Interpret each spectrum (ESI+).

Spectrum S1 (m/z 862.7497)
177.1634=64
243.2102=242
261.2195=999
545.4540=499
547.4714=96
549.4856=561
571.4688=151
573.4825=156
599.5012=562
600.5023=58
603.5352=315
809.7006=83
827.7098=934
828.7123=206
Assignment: C53H100NO7+; most likely C53H96O7 as [M+NH4]+. No structure assigned. (p = 0.94). tR 69.0 min.
Annotated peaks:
827.7098 C53H95O6+ (loss of H2O + NH3)
809.7006 C53H93O5+ (loss of 2 H2O + NH3)
603.5352 C39H71O4+
549.4856 C35H65O4+
547.4714 C35H63O4+
545.4540 C35H61O4+
261.2195 C18H29O+
243.2102 C18H27+
177.1634 C13H21+

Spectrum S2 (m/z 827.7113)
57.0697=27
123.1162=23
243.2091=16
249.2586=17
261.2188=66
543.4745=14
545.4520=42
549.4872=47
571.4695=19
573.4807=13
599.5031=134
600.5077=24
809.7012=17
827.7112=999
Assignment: Losses from the precursor: H2O to 809.7012. Small ions: 123.1162 C9H15+, 57.0697 C4H9+. tR 69.1 min.

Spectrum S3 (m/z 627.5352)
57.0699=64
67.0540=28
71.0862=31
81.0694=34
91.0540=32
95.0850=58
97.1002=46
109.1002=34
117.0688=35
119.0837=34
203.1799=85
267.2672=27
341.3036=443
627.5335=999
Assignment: C41H71O4+; most likely C41H72O5 as [M+H-H2O]+. No structure assigned. (p = 0.89). tR 69.2 min.
Annotated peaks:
627.5335 C41H71O4+ (precursor)
341.3036 C21H41O3+
267.2672 C18H35O+
203.1799 C15H23+
117.0688 C9H9+
109.1002 C8H13+
97.1002 C7H13+
95.0850 C7H11+
91.0540 C7H7+
81.0694 C6H9+
71.0862 C5H11+
67.0540 C5H7+
57.0699 C4H9+

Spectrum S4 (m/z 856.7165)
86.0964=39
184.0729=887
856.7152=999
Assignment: C50H99NO7P+; most likely C50H98NO7P as [M+H]+. No structure assigned. (p = 0.84). tR 69.3 min.
Annotated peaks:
856.7152 C50H99NO7P+ (precursor)
184.0729 C5H15NO4P+
86.0964 C5H12N+

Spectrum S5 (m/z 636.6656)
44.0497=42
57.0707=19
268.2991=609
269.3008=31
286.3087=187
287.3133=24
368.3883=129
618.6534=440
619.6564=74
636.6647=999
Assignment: Tentatively N-[(2S,3R)-3-hydroxyoctadecan-2-yl]tetracosanamide, CCCCCCCCCCCCCCCCCCCCCCCC(=O)NC(C)C(O)CCCCCCCCCCCCCCC or a related isomer (C42H85NO2, [M+H]+). (p = 0.52). tR 69.5 min.
Annotated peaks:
636.6647 C42H86NO2+ (precursor)
618.6534 C42H84NO+ (loss of H2O)
368.3883 C24H50NO+
286.3087 C18H40NO+
268.2991 C18H38N+
44.0497 C2H6N+
Candidates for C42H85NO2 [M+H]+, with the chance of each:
N-[(2S,3R)-3-hydroxyoctadecan-2-yl]tetracosanamide, CCCCCCCCCCCCCCCCCCCCCCCC(=O)NC(C)C(O)CCCCCCCCCCCCCCC, p=0.52
N-(1-hydroxyoctadecan-2-yl)tetracosanamide, CCCCCCCCCCCCCCCCCCCCCCCC(=O)NC(CO)CCCCCCCCCCCCCCCC, p=0.05
something else, p=0.43

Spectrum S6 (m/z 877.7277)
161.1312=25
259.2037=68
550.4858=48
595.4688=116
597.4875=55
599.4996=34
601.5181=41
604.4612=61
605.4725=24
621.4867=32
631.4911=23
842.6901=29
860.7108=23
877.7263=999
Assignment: Ion formula probably C57H97O6+. tR 69.6 min.

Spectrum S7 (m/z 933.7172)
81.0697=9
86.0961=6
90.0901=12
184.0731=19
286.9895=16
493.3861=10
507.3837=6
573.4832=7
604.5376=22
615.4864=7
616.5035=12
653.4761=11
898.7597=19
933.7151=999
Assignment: Small ions: 86.0961 C5H12N+, 81.0697 C6H9+. tR 69.7 min.

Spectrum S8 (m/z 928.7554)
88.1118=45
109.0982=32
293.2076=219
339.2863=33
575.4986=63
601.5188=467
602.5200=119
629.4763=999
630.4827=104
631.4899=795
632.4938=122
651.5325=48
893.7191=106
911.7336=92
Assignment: Ion formula probably C57H102NO8+. tR 69.7 min.
Annotated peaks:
911.7336 C57H99O8+ (loss of NH3)
893.7191 C57H97O7+ (loss of H2O + NH3)
651.5325 C43H71O4+
631.4899 C39H67O6+
630.4827 C39H66O6+•
629.4763 C39H65O6+
601.5188 C39H69O4+

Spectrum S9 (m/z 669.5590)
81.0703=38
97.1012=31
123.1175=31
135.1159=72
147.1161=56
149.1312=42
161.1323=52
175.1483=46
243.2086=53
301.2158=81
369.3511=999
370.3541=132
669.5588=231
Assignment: Tentatively CC(C=CC1=C(C)CCCC1(C)C)=CC=CC(C)=CC(=O)OC1CCC2(C)C(=CCC3C2CCC2(C)C(C(C)CCCC(C)C)CCC32)C1 or a related isomer (C47H72O2, [M+H]+). (p = 0.50). tR 69.8 min.
Annotated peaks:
669.5588 C47H73O2+ (precursor)
369.3511 C27H45+
301.2158 C20H29O2+
175.1483 C13H19+
161.1323 C12H17+
149.1312 C11H17+
147.1161 C11H15+
135.1159 C10H15+
Candidates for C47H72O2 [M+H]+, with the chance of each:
CC(C=CC1=C(C)CCCC1(C)C)=CC=CC(C)=CC(=O)OC1CCC2(C)C(=CCC3C2CCC2(C)C(C(C)CCCC(C)C)CCC32)C1, p=0.26
CC(C=CC1=C(C)CCCC1(C)C)=CC=CC(C)=CC(=O)OC1CCC2(C)C(=CCC3C4CC(C(C)CCCC(C)C)CC4(C)CCC32)C1, p=0.11
something else, p=0.63

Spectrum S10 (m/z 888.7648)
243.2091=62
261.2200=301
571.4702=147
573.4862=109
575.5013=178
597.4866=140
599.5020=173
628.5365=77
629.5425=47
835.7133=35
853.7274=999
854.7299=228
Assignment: C55H102NO7+; most likely C55H98O7 as [M+NH4]+. No structure assigned. (p = 0.96). tR 69.8 min.
Annotated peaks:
853.7274 C55H97O6+ (loss of H2O + NH3)
599.5020 C39H67O4+
575.5013 C37H67O4+
573.4862 C37H65O4+
571.4702 C37H63O4+
261.2200 C18H29O+
243.2091 C18H27+

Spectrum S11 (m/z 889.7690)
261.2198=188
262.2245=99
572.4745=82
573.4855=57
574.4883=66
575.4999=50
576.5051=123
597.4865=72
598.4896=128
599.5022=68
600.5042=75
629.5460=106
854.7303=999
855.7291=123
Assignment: Ion formula probably C55H102NO7+. tR 69.9 min.

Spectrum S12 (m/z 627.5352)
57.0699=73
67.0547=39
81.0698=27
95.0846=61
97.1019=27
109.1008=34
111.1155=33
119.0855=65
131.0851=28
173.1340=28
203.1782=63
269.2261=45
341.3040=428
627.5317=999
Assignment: Ion formula probably C41H71O4+. (p = 0.76). tR 69.9 min.
Annotated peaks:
627.5317 C41H71O4+ (precursor)
341.3040 C21H41O3+
269.2261 C20H29+
203.1782 C15H23+
131.0851 C10H11+
119.0855 C9H11+
109.1008 C8H13+
97.1019 C7H13+
95.0846 C7H11+
81.0698 C6H9+
67.0547 C5H7+
57.0699 C4H9+

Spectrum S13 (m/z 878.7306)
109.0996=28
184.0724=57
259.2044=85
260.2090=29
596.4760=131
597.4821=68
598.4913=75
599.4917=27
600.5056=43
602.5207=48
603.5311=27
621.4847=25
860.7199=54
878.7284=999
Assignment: Losses from the precursor: H2O to 860.7199. tR 70.0 min.

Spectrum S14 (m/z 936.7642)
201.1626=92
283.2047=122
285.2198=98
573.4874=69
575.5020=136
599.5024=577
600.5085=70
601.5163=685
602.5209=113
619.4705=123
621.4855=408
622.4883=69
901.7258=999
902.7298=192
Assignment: Losses from the precursor: H2O + NH3 to 901.7258. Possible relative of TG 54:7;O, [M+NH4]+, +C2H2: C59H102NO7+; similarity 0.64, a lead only. tR 70.1 min.

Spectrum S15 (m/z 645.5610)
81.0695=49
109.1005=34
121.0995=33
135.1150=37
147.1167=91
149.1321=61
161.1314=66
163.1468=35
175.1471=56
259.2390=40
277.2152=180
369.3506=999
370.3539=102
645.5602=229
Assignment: Likely the lipid CE 18:4 (C45H72O2, [M+H]+). (p = 0.87). tR 70.2 min.
Annotated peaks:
645.5602 C45H73O2+ (precursor)
369.3506 C27H45+
277.2152 C18H29O2+
175.1471 C13H19+
161.1314 C12H17+
149.1321 C11H17+
147.1167 C11H15+
81.0695 C6H9+

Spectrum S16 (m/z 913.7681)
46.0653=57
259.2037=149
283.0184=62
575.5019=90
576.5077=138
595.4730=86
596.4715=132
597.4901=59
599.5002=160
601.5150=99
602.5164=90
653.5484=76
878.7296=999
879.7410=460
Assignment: Losses from the precursor: H2O + NH3 to 878.7296. Small ions: 46.0653 C2H8N+. tR 70.3 min.

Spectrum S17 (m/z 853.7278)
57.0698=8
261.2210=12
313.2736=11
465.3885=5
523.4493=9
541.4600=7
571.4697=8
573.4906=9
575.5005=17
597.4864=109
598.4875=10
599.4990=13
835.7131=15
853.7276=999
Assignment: Losses from the precursor: H2O to 835.7131. Small ions: 57.0698 C4H9+. tR 70.3 min.

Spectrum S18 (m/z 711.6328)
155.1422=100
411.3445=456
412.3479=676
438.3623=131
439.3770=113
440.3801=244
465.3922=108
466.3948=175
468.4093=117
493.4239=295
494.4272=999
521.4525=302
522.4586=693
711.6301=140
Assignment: Ion formula probably C43H84NO6+. The selected precursor is its M+1 isotope peak. tR 70.3 min.

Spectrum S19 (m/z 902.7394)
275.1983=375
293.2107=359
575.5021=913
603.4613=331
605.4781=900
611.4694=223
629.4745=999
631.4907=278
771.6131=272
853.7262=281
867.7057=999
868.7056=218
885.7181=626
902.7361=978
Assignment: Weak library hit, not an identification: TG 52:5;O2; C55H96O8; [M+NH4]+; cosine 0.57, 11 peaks. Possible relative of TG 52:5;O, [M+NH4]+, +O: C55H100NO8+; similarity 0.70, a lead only. tR 70.3 min.

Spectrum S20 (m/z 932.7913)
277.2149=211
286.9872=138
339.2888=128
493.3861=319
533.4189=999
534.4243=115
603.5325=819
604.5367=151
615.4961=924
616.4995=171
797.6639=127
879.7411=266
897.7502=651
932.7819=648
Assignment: Losses from the precursor: H2O + NH3 to 897.7502. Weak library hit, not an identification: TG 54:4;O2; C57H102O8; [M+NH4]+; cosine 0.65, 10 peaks. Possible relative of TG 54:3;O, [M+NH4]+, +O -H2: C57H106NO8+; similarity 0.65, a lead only. tR 70.4 min.

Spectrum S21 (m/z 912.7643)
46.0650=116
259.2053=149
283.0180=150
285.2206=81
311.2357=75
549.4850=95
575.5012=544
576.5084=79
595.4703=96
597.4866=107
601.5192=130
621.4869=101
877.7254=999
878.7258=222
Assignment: Ion formula probably C57H102NO7+. tR 70.5 min.
Annotated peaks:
877.7254 C57H97O6+ (loss of H2O + NH3)
601.5192 C39H69O4+
597.4866 C39H65O4+
595.4703 C39H63O4+
575.5012 C37H67O4+
549.4850 C35H65O4+
311.2357 C22H31O+
285.2206 C20H29O+
259.2053 C18H27O+

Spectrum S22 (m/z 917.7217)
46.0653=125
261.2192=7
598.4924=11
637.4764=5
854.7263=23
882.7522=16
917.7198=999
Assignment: Composition C57H98NaO7+; not identified further. This ion alone may not settle the call. tR 70.5 min.

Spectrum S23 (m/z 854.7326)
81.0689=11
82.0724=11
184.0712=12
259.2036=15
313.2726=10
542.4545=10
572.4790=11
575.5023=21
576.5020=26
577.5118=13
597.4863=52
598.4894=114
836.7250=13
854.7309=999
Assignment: Small ions: 81.0689 C6H9+. tR 70.5 min.

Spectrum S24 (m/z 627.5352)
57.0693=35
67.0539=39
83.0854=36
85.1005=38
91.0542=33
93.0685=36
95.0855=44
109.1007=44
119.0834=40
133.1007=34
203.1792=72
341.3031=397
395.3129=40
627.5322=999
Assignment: Ion formula probably C41H71O4+. Class: Glycerolipids. (p = 0.76). tR 70.6 min.
Annotated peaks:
627.5322 C41H71O4+ (precursor)
395.3129 C24H43O4+
341.3031 C21H41O3+
203.1792 C15H23+
133.1007 C10H13+
109.1007 C8H13+
95.0855 C7H11+
91.0542 C7H7+
85.1005 C6H13+
83.0854 C6H11+
67.0539 C5H7+
57.0693 C4H9+

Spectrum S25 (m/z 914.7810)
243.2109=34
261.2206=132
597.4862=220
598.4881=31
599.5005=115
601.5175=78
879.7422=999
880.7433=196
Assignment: Ion formula probably C57H104NO7+. tR 70.6 min.
Annotated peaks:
879.7422 C57H99O6+ (loss of H2O + NH3)
601.5175 C39H69O4+
599.5005 C39H67O4+
597.4862 C39H65O4+
261.2206 C18H29O+

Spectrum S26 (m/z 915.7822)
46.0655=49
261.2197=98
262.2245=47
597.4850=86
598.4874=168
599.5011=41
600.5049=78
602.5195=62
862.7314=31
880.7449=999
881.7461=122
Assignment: Composition C57H104NO7+; not identified further. The selected precursor is its M+1 isotope peak. tR 70.7 min.

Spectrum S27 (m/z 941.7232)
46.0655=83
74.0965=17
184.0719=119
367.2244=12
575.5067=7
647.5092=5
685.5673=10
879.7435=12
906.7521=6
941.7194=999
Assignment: Small ions: 74.0965 C4H12N+, 46.0655 C2H8N+. tR 70.7 min.

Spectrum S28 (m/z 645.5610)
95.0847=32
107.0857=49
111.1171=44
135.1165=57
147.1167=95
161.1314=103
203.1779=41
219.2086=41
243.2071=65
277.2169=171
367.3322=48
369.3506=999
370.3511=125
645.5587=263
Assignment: Likely the lipid CE 18:4 (C45H72O2, [M+H]+). (p = 0.85). tR 70.9 min.
Annotated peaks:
645.5587 C45H73O2+ (precursor)
369.3506 C27H45+
277.2169 C18H29O2+
161.1314 C12H17+
147.1167 C11H15+
135.1165 C10H15+
111.1171 C8H15+
107.0857 C8H11+

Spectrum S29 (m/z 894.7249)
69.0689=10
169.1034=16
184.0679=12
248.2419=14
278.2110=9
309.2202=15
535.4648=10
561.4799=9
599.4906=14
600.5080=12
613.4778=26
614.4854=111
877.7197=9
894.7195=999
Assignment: No annotation. tR 71.0 min.

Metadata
Organism: Homo sapiens
Mass spectrometer: 6545 Q-TOF LC/MS
Dataset: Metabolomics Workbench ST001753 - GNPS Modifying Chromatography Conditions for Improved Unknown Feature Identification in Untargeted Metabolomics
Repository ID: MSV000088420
